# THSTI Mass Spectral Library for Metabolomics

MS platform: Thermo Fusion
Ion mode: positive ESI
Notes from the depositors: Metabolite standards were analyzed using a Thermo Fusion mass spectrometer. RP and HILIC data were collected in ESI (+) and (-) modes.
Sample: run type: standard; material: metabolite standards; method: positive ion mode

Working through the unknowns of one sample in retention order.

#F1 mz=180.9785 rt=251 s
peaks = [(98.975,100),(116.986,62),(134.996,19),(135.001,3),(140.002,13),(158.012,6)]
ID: Reads as inorganic or metal-containing ion. Estimated probability 0.80.

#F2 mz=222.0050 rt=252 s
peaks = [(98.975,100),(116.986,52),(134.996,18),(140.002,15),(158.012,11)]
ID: Reads as calcium adduct ion (CaC6H9NO4Na+). Estimated probability 0.94.

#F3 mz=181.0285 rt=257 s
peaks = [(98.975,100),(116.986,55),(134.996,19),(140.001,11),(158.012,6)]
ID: Reads as calcium adduct ion (CaC6H9N2O2+). Estimated probability 0.89.

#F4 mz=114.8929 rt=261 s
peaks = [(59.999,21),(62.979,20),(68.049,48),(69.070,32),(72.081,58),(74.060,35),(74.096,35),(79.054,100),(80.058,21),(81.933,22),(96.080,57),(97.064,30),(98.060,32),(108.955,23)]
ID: No formula scored well. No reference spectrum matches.

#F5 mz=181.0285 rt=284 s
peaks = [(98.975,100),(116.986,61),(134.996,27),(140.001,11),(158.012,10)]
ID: Reads as calcium adduct ion (CaC6H9N2O2+). Estimated probability 0.89.

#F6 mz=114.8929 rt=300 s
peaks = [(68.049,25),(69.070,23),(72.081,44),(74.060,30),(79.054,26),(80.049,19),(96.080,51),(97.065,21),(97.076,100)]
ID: No formula scored well. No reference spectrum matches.

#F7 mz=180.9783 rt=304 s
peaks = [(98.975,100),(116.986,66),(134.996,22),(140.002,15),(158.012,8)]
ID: Reads as inorganic or metal-containing ion. Estimated probability 0.80.

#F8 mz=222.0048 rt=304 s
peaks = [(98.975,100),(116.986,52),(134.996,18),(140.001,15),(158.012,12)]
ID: Reads as calcium adduct ion (CaC6H9NO4Na+). Estimated probability 0.94.

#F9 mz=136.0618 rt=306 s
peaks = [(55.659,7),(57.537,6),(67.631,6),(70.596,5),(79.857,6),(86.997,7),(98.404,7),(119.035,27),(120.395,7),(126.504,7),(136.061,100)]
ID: Ion formula C5H6N5+; adduct and structure open. This scan alone may not settle the call.

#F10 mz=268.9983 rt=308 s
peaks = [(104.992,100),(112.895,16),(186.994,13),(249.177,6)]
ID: Reads as salt cluster ion (C6H9O6Na4+). Estimated probability 0.97.

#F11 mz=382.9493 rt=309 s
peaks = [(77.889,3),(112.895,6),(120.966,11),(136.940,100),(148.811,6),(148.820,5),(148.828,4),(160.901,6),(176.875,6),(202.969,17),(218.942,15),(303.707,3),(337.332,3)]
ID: Reads as inorganic or metal-containing ion. Estimated probability 0.80.

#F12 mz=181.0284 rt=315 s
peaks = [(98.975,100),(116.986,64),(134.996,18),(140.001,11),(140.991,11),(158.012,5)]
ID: Reads as calcium adduct ion (CaC6H9N2O2+). Estimated probability 0.89.

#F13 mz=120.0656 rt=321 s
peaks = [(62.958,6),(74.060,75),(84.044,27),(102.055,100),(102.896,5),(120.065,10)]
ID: [M+H]+ of C4H9NO3; best candidate, uncertain: threonine, CC(O)C(N)C(=O)O. Class: Carboxylic acids and derivatives. Estimated probability 0.63.
Candidates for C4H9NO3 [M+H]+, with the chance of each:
- 63% threonine, CC(O)C(N)C(=O)O
- 37% none of these
Assigned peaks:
- 74.060 = C3H8NO+ (loss of CH2O2)
- 84.044 = C4H6NO+ (loss of 2 H2O)
- 102.055 = C4H8NO2+ (loss of H2O)
- 120.065 = C4H10NO3+ (precursor)

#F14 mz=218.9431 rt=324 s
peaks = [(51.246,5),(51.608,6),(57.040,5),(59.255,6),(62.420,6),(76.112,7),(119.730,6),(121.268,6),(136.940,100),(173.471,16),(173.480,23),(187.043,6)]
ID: Reads as inorganic or metal-containing ion. This scan alone may not settle the call. Estimated probability 0.78.

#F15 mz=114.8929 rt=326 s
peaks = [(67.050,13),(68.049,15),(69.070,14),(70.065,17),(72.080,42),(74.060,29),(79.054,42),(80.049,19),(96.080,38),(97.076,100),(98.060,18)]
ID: No formula scored well. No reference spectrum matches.
